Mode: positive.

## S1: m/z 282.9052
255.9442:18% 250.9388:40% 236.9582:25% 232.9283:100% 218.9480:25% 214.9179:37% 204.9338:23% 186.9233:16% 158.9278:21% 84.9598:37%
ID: Likely inorganic or metal-containing ion. Eluted at 0.6 min.

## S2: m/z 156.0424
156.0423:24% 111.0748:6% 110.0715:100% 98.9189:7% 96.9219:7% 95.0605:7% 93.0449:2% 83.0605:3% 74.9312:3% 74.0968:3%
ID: No confident formula. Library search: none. Eluted at 0.6 min.

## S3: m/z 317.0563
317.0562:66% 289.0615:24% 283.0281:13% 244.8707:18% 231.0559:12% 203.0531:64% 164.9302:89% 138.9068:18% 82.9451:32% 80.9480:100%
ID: Precursor loses CO to 289.0615, C3H2O3 to 231.0559. No confident formula. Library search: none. Eluted at 0.7 min.

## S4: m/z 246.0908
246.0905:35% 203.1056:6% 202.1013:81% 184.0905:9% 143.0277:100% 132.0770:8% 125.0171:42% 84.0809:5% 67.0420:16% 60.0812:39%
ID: Ion C9H16N3O3S+, likely [M]+ of C9H16N3O3S; structure open. Eluted at 0.7 min.
Assigned peaks: m/z 60.0812 C3H10N+ | m/z 84.0809 C5H10N+ | m/z 125.0171 C5H5N2S+ | m/z 132.0770 C4H10N3O2+ | m/z 143.0277 C5H7N2OS+ | m/z 184.0905 C8H14N3S+ (CH2O3 lost) | m/z 202.1013 C8H16N3OS+ (CO2 lost) | m/z 246.0905 C9H16N3O3S+ precursor

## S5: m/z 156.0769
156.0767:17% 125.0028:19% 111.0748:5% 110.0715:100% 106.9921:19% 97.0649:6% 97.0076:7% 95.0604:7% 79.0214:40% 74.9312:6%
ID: [M+H]+ of C6H9N3O2, probably histidine, NC(Cc1c[nH]cn1)C(=O)O. Likely class: Carboxylic acids and derivatives. A better scan would help confirm this. Eluted at 0.8 min.
Assigned peaks: m/z 95.0604 C5H7N2+ (CH3NO2 lost) | m/z 110.0715 C5H8N3+ histidine immonium | m/z 156.0767 C6H10N3O2+ precursor
Ranked candidates for C6H9N3O2 [M+H]+: histidine, NC(Cc1c[nH]cn1)C(=O)O (88%) | other (12%)

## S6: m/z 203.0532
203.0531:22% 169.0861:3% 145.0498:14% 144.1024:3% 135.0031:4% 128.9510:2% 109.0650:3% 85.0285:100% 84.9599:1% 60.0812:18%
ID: Tentative composition C6H12NaO6+. Eluted at 0.8 min.
Assigned peaks: m/z 85.0285 C4H5O2+ | m/z 145.0498 C6H9O4+ (H3NaO2 lost) | m/z 203.0531 C6H12NaO6+ precursor

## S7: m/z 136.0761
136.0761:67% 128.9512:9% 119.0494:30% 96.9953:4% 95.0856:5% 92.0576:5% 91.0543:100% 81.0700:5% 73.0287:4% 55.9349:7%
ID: The ion is C8H10NO+. A better scan would help confirm this. Eluted at 0.9 min.
Assigned peaks: m/z 81.0700 C6H9+ (C2HNO lost) | m/z 91.0543 C7H7+ (CH3NO lost) | m/z 119.0494 C8H7O+ (NH3 lost) | m/z 136.0761 C8H10NO+ precursor

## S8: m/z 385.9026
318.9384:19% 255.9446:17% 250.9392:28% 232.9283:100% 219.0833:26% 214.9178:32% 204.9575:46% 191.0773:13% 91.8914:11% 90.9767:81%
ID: Likely inorganic or metal-containing ion. Eluted at 0.6 min.

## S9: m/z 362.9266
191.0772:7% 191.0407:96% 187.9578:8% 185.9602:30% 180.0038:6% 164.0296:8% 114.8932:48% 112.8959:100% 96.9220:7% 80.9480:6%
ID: Likely inorganic or metal-containing ion. Eluted at 0.6 min.

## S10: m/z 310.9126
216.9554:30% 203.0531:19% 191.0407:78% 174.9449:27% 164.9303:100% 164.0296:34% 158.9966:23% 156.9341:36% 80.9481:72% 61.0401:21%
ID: Likely inorganic or metal-containing ion. A better scan would help confirm this. Eluted at 0.6 min.

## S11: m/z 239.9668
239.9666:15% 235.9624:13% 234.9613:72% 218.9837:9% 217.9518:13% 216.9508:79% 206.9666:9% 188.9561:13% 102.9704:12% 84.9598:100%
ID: Likely inorganic or metal-containing ion. Eluted at 0.6 min.

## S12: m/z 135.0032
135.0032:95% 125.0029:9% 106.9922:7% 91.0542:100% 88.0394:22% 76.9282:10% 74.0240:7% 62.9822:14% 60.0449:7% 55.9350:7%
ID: No confident formula. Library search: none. Eluted at 0.8 min.

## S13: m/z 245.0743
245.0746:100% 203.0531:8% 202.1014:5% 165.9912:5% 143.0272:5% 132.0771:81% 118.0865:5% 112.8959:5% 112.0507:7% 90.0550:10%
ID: The ion is C7H14N2NaO6+. Another ion of the same compound would help confirm this. Eluted at 0.7 min.

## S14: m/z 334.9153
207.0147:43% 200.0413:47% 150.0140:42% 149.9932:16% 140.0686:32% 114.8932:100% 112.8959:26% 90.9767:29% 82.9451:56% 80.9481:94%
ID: Likely inorganic or metal-containing ion. A better scan would help confirm this. Eluted at 0.6 min.

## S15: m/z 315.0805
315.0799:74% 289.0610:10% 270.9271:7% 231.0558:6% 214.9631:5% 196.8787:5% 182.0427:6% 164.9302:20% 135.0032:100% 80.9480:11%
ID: [M+Na]+ of C10H16N2O8, probably EDTA, O=C(O)CN(CCN(CC(=O)O)CC(=O)O)CC(=O)O. Likely class: Carboxylic acids and derivatives. Eluted at 0.8 min.
Assigned peaks: m/z 135.0032 C2H3N2O5+ | m/z 182.0427 C6H9NNaO4+ | m/z 315.0799 C10H16N2NaO8+ precursor
Ranked candidates for C10H16N2O8 [M+Na]+: EDTA, O=C(O)CN(CCN(CC(=O)O)CC(=O)O)CC(=O)O (78%) | O=CC(O)N(CCN(CC(=O)O)CC(=O)O)CC(=O)O (5%) | CC(=O)ON(CCN(CC(=O)O)CC(=O)O)CC(=O)O (4%) | O=COCN(CCN(CC(=O)O)CC(=O)O)CC(=O)O (3%) | other (10%)

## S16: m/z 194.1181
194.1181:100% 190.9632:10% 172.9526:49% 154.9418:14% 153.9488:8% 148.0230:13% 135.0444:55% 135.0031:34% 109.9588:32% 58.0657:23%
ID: The ion is C11H16NO2+. A better scan would help confirm this. Eluted at 0.8 min.

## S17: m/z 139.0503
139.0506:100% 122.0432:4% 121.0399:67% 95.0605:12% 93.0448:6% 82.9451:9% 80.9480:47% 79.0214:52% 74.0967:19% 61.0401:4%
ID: [M+H]+ of C6H6N2O2, probably Urocanic acid, O=C(O)C=Cc1cnc[nH]1. Eluted at 0.7 min.

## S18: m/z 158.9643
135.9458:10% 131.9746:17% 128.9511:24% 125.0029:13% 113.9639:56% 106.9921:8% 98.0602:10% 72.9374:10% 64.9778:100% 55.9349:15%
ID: Likely inorganic or metal-containing ion. Eluted at 0.9 min.

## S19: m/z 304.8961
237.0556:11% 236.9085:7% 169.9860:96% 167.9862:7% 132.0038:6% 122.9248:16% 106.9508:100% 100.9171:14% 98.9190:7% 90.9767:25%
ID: Likely inorganic or metal-containing ion. Eluted at 0.6 min.

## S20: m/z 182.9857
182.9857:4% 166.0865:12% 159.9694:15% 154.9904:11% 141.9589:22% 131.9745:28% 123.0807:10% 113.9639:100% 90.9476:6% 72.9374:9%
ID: Likely inorganic or metal-containing ion. Eluted at 0.8 min.

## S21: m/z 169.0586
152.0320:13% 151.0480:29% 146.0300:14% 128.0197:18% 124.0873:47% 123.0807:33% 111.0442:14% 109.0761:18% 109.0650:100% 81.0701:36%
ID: Tentative composition C5H10N2NaO3+. Some main peaks are unassigned, so the spectrum may be mixed. Eluted at 0.8 min.

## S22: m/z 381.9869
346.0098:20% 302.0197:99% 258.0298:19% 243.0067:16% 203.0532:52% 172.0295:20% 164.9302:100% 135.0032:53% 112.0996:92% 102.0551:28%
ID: Precursor loses HCl to 346.0098, HPO3 to 302.0197. Fragments with one fitting formula: 102.0551 C4H8NO2+. No confident formula. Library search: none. Eluted at 0.8 min.

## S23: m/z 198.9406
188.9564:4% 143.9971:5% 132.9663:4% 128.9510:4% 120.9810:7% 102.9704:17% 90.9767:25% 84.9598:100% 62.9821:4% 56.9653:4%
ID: Likely inorganic or metal-containing ion. Eluted at 0.6 min.

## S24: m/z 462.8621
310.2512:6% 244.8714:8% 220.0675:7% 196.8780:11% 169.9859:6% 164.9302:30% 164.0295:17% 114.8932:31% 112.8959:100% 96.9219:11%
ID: Likely inorganic or metal-containing ion. Eluted at 0.6 min.

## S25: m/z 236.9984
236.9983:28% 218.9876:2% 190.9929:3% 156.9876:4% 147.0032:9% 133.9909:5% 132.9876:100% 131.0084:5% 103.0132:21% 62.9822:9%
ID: Likely inorganic or metal-containing ion. A better scan would help confirm this. Eluted at 0.9 min.

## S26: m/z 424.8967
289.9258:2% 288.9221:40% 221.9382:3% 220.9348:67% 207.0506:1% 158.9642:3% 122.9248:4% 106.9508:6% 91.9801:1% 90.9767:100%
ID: Likely inorganic or metal-containing ion. A better scan would help confirm this. Eluted at 0.6 min.

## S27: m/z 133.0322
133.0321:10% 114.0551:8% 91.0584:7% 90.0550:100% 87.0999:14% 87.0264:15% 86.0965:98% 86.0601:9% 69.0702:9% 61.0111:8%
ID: Precursor loses CH2O2 to 87.0264. Fragments with one fitting formula: 69.0702 C5H9+. No confident formula. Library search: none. Eluted at 0.9 min.

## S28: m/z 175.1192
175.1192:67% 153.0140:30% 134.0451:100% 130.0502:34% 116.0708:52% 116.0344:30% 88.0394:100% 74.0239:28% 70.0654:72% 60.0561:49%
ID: The ion is C6H15N4O2+. Eluted at 0.8 min.
Assigned peaks: m/z 70.0654 C4H8N+ | m/z 74.0239 C2H4NO2+ | m/z 88.0394 C3H6NO2+ (C3H9N3 lost) | m/z 116.0708 C5H10NO2+ (CH5N3 lost) | m/z 175.1192 C6H15N4O2+ precursor

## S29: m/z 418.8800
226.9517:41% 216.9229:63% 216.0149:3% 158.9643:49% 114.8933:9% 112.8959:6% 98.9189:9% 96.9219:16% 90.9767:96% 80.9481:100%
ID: Likely inorganic or metal-containing ion. Eluted at 0.6 min.

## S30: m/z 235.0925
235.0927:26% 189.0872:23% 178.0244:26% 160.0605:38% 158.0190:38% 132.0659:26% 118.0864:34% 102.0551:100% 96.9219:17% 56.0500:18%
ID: [M+H]+ of C8H14N2O6; a weak lead is Ethylenediaminetriacetic acid, O=C(O)CNCCN(CC(=O)O)CC(=O)O or something close to it. Likely class: Carboxylic acids and derivatives. Eluted at 0.7 min.
Assigned peaks: m/z 56.0500 C3H6N+ | m/z 102.0551 C4H8NO2+ | m/z 118.0864 C5H12NO2+ | m/z 132.0659 C5H10NO3+ | m/z 160.0605 C6H10NO4+ (C2H5NO2 lost) | m/z 189.0872 C7H13N2O4+ (CH2O2 lost) | m/z 235.0927 C8H15N2O6+ precursor
Ranked candidates for C8H14N2O6 [M+H]+: Ethylenediaminetriacetic acid, O=C(O)CNCCN(CC(=O)O)CC(=O)O (41%) | other (59%)

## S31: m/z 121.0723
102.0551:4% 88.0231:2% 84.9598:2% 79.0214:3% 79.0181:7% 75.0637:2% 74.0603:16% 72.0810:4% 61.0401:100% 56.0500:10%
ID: Tentative composition C2H9N4O2+. Eluted at 0.7 min.

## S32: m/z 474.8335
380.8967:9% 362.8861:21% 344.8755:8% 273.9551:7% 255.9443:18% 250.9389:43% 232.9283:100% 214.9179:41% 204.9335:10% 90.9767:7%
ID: Likely inorganic or metal-containing ion. Eluted at 0.6 min.

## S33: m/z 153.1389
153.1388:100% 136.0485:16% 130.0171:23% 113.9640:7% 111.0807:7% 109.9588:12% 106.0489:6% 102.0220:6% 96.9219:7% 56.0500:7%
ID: Tentative composition C9H17N2+. Another ion of the same compound would help confirm this. Eluted at 0.7 min.

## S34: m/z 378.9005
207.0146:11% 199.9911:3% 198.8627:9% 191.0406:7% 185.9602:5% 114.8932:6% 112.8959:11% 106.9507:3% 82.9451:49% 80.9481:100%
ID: Likely inorganic or metal-containing ion. Eluted at 0.6 min.

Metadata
Species: Rattus norvegicus
MS platform: Q Exactive
Run details: sex: female
Data set: Nicotine Feeding Response Metabolomics
